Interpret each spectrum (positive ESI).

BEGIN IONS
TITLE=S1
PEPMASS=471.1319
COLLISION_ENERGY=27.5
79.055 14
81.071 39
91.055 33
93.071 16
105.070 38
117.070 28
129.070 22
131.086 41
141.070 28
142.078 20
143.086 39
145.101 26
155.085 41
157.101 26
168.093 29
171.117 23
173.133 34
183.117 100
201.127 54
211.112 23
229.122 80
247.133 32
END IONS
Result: Best ion formula, uncertain: C21H27O10S+. Estimated probability 0.56.
Peak formulas, by exact mass: 247.133 = C15H19O3+; 229.122 = C15H17O2+; 211.112 = C15H15O+; 201.127 = C14H17O+; 183.117 = C14H15+; 173.133 = C13H17+; 171.117 = C13H15+; 168.093 = C13H12+•; 157.101 = C12H13+; 155.085 = C12H11+; 145.101 = C11H13+; 143.086 = C11H11+; 142.078 = C11H10+•; 141.070 = C11H9+; 131.086 = C10H11+; 129.070 = C10H9+; 117.070 = C9H9+; 105.070 = C8H9+; 93.071 = C7H9+; 91.055 = C7H7+; 81.071 = C6H9+; 79.055 = C6H7+

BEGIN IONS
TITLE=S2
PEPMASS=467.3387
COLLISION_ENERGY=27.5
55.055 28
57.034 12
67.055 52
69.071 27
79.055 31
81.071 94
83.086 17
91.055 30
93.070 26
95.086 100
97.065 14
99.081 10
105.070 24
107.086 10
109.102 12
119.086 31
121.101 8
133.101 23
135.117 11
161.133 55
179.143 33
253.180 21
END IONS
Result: Best ion formula, uncertain: C27H47O6+. Estimated probability 0.69.
Peak formulas, by exact mass: 253.180 = C15H25O3+; 179.143 = C12H19O+; 161.133 = C12H17+; 135.117 = C10H15+; 133.101 = C10H13+; 121.101 = C9H13+; 119.086 = C9H11+; 109.102 = C8H13+; 107.086 = C8H11+; 105.070 = C8H9+; 99.081 = C6H11O+; 97.065 = C6H9O+; 95.086 = C7H11+; 93.070 = C7H9+; 91.055 = C7H7+; 83.086 = C6H11+; 81.071 = C6H9+; 79.055 = C6H7+; 69.071 = C5H9+; 67.055 = C5H7+; 57.034 = C3H5O+; 55.055 = C4H7+

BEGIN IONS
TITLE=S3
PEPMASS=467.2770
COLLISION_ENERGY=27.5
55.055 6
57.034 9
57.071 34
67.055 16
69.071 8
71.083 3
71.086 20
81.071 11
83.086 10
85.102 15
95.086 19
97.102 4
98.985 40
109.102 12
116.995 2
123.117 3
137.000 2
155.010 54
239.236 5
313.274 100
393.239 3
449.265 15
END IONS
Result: Best ion formula, uncertain: C22H44O8P+. Estimated probability 0.68.
Peak formulas, by exact mass: 313.274 = C19H37O3+; 239.236 = C16H31O+; 155.010 = C3H8O5P+; 109.102 = C8H13+; 98.985 = H4O4P+; 97.102 = C7H13+; 95.086 = C7H11+; 85.102 = C6H13+; 83.086 = C6H11+; 81.071 = C6H9+; 71.086 = C5H11+; 69.071 = C5H9+; 67.055 = C5H7+; 57.071 = C4H9+; 57.034 = C3H5O+; 55.055 = C4H7+

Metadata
Species named by the depositors: Taraxacum mongolicum
Instrument: Q Exactive
Dataset: Reference metabolome of Taraxacum mongolicum, several tissues, redundant spectra removed
